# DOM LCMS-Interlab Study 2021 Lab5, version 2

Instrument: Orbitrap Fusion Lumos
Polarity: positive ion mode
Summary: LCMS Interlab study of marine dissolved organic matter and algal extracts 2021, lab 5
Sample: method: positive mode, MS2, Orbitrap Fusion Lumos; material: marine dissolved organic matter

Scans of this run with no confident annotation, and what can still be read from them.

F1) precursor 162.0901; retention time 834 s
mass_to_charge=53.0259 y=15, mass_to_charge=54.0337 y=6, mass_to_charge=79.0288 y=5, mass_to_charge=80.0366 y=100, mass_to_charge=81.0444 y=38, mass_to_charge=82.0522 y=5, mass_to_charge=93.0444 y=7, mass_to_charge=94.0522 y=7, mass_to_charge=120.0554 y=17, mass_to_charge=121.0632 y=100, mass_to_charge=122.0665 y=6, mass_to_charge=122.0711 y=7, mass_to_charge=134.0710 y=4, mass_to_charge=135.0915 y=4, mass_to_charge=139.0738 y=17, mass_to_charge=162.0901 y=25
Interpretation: Fragments with one fitting formula: 122.0711 C6H8N3+, 120.0554 C6H6N3+, 93.0444 C5H5N2+, 54.0337 C3H4N+. No confident formula. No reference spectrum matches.

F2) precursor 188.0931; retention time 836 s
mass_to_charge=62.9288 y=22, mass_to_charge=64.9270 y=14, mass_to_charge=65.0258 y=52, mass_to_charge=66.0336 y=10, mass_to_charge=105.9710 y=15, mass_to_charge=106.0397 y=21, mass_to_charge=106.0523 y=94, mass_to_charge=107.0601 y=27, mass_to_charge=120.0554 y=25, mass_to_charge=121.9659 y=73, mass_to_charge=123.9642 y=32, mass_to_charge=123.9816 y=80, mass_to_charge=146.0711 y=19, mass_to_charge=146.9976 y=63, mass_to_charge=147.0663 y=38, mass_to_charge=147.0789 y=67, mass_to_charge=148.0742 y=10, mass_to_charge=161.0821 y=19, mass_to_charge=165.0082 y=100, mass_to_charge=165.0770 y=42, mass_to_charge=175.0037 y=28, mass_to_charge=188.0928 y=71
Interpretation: Losses from the precursor: HCN to 161.0821. Ion formula C9H10N5+; adduct and structure open. A better scan would help confirm this.

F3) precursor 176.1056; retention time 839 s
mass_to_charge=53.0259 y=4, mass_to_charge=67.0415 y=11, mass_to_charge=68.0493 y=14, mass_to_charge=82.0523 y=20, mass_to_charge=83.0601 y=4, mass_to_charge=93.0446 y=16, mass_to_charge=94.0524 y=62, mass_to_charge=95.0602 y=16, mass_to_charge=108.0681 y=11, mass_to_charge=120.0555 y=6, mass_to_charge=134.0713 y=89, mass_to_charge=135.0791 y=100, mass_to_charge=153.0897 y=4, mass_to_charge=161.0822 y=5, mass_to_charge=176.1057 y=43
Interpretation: Fragments with one fitting formula: 161.0822 C8H9N4+, 134.0713 C7H8N3+, 120.0555 C6H6N3+, 68.0493 C4H6N+. No confident formula. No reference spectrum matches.

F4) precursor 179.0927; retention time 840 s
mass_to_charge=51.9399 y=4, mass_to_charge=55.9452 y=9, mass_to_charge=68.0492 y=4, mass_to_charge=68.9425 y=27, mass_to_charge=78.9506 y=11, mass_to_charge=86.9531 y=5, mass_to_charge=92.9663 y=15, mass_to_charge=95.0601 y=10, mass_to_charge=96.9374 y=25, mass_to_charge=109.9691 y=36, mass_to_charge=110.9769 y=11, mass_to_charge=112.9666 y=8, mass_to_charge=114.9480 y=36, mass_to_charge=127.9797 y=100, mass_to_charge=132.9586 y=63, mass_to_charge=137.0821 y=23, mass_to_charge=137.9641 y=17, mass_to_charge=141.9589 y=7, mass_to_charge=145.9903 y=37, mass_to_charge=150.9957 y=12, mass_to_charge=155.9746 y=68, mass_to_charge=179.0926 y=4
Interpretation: Losses from the precursor: C2H2O to 137.0821. Ion formula C8H11N4O+; adduct and structure open. A better scan would help confirm this. Some main peaks are unassigned, so the spectrum may be mixed.

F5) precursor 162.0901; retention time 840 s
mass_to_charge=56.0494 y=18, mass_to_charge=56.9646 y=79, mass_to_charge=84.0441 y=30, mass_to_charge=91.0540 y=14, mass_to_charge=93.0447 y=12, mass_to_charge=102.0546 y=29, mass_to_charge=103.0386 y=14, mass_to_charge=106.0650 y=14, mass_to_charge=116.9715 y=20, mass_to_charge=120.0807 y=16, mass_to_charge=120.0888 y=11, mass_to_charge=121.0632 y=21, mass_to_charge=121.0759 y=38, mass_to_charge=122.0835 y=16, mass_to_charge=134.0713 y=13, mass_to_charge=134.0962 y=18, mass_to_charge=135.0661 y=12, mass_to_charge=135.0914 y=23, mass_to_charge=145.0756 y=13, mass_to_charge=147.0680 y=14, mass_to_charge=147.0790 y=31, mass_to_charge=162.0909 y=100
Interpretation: Losses from the precursor: C6H6 to 84.0441. Main product ions: 134.0962 C9H12N+, 84.0441 C4H6NO+, 56.0494 C3H6N+. Ion C10H12NO+, likely [M+H]+ of C10H11NO; structure open.

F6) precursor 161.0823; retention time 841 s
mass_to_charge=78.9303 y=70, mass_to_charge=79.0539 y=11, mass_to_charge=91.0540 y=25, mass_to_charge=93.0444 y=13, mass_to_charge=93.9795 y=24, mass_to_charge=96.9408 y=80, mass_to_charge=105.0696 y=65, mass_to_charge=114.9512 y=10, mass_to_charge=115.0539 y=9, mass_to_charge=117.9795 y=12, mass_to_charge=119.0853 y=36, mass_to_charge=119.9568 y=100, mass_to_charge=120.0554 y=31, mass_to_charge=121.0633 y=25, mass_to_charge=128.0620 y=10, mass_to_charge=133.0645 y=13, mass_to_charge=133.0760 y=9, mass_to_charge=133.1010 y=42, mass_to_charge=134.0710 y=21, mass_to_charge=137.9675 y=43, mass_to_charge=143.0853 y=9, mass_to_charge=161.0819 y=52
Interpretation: Losses from the precursor: HCN to 134.0710. Ion formula C8H9N4+; adduct and structure open. A better scan would help confirm this.

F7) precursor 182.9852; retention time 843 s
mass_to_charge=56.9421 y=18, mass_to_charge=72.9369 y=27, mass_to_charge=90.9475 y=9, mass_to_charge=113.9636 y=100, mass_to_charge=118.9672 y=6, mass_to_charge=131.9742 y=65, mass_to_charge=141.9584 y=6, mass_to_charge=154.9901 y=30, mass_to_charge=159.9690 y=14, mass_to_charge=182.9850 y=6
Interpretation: Likely inorganic or metal-containing ion.

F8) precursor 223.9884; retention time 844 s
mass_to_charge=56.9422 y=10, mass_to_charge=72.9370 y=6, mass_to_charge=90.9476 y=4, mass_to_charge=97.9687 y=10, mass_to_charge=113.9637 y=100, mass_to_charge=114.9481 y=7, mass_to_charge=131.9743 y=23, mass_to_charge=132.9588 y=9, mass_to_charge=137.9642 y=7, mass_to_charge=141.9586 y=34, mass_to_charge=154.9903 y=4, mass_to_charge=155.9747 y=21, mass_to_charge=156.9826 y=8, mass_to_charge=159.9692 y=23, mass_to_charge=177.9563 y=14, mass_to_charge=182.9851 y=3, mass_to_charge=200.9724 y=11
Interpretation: Likely inorganic or metal-containing ion.

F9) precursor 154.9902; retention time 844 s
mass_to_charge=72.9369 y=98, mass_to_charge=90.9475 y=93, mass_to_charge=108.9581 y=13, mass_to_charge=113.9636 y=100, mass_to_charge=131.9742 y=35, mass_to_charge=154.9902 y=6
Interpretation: Likely inorganic or metal-containing ion.

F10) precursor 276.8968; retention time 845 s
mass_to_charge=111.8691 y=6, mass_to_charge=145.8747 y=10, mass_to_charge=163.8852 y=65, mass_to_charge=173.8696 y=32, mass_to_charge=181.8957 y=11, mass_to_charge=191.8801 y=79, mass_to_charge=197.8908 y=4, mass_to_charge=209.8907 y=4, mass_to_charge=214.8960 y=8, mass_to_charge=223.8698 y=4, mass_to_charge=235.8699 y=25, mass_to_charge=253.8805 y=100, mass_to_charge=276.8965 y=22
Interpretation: Likely inorganic or metal-containing ion.

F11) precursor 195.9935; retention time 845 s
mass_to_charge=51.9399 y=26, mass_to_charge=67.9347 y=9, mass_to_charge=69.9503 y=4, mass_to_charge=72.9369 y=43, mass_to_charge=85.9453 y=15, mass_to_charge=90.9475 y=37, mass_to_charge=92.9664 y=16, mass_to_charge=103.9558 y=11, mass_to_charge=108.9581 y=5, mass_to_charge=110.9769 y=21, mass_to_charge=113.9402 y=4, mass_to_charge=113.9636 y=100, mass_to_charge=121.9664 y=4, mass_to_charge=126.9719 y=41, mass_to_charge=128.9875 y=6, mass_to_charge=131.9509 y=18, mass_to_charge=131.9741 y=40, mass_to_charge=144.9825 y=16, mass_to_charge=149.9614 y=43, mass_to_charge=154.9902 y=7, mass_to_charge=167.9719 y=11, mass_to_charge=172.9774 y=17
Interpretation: Likely inorganic or metal-containing ion.

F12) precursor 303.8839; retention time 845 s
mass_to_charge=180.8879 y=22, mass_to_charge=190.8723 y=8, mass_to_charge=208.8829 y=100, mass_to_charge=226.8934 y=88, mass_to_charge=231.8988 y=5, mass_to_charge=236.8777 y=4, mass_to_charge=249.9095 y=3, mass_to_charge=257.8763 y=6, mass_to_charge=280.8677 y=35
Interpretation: Likely inorganic or metal-containing ion.

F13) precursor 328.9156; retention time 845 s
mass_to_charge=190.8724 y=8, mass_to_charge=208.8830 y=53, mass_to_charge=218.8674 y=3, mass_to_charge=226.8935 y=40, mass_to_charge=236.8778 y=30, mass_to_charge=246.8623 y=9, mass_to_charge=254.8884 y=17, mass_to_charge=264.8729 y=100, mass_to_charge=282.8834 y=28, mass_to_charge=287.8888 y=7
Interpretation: Likely inorganic or metal-containing ion.

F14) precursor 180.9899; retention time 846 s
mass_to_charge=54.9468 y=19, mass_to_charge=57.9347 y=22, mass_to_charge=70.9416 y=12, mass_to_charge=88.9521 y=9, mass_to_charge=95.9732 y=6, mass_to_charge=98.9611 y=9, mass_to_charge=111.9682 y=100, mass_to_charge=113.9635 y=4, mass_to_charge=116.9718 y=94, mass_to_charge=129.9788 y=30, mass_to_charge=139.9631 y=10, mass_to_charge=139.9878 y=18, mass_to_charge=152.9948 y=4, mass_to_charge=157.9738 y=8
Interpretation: Likely inorganic or metal-containing ion.

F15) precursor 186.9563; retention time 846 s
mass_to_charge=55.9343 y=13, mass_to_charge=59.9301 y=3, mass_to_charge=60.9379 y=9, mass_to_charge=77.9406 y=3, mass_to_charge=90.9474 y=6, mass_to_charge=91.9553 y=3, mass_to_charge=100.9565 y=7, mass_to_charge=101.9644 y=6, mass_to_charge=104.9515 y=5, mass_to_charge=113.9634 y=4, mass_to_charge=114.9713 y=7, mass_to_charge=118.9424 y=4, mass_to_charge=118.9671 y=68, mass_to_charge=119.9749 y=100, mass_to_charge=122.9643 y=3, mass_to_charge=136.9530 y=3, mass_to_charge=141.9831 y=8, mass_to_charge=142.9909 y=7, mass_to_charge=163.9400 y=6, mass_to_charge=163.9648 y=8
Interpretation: Likely inorganic or metal-containing ion.

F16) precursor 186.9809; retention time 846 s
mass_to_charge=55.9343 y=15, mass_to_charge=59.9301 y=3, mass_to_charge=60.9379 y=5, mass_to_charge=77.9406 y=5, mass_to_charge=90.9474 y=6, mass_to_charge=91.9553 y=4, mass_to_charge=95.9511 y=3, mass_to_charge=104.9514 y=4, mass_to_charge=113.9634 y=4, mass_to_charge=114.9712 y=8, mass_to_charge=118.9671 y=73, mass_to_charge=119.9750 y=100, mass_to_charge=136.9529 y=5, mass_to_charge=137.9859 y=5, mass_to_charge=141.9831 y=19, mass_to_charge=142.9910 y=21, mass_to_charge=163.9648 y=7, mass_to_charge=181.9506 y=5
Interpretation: Likely inorganic or metal-containing ion.

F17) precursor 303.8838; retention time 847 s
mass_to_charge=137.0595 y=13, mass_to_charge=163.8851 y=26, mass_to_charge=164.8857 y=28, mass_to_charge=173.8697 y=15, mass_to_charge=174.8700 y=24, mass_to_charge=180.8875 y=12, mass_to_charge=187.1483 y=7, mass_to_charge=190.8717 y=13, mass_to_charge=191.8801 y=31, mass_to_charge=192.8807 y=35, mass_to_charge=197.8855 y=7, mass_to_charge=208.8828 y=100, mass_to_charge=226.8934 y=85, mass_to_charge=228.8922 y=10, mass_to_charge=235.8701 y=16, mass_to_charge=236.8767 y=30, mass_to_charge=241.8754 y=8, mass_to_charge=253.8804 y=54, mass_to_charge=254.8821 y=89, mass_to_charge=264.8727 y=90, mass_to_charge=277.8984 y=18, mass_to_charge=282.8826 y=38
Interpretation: Likely inorganic or metal-containing ion.

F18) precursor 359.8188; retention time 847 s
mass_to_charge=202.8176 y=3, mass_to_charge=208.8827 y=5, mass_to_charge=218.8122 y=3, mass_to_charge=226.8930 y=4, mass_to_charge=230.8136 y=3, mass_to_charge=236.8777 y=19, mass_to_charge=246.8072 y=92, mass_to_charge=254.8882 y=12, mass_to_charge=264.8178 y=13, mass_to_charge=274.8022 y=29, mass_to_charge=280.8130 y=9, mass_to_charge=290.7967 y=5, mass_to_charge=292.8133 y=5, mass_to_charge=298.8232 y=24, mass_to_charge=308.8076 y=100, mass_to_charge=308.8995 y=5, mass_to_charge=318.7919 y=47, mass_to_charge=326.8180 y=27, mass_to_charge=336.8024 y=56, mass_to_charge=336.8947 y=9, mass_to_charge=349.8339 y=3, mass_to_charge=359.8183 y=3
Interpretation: Likely inorganic or metal-containing ion.

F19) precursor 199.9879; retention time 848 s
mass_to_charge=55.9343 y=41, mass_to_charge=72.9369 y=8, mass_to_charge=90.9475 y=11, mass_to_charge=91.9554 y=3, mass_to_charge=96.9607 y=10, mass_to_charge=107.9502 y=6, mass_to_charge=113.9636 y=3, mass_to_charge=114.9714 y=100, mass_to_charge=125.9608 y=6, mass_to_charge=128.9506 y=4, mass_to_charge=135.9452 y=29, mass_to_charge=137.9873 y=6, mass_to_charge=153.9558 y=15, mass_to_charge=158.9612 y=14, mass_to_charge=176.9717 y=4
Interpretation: Likely inorganic or metal-containing ion.

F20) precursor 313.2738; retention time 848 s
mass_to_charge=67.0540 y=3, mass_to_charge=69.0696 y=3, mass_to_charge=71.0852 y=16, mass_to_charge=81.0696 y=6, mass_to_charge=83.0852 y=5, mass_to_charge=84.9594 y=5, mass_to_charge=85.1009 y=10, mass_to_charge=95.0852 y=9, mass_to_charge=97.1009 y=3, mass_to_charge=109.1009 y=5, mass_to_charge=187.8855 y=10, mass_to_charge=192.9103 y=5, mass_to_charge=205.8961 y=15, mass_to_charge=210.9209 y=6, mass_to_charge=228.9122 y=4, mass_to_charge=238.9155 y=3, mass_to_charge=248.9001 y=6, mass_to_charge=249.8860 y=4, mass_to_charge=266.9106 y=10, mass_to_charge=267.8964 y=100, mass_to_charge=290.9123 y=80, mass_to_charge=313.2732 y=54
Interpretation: Best ion formula, uncertain: C19H37O3+. Some main peaks are unassigned, so the spectrum may be mixed.

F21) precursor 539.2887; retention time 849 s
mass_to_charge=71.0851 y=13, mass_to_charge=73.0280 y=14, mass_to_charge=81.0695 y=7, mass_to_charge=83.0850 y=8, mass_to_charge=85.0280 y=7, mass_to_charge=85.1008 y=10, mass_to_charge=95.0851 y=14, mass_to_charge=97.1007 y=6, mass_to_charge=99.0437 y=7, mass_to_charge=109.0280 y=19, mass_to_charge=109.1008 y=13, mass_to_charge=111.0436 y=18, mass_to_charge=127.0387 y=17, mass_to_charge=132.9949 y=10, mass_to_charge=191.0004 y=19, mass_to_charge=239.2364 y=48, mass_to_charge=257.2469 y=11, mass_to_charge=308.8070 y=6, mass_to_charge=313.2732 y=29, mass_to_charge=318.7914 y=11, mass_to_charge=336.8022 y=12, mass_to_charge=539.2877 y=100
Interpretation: Best ion formula, uncertain: C25H47O10S+.

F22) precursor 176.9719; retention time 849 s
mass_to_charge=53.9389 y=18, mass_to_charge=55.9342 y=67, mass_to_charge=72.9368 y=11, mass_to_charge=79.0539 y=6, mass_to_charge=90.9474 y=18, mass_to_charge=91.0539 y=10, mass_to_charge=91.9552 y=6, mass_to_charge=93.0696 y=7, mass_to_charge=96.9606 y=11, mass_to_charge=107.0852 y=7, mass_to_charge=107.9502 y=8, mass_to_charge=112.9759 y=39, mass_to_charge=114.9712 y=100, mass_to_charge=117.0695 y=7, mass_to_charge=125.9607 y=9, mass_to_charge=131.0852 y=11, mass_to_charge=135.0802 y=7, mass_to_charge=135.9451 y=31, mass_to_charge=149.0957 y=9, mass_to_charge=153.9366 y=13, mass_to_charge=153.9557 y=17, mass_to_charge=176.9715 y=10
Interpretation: Likely inorganic or metal-containing ion.
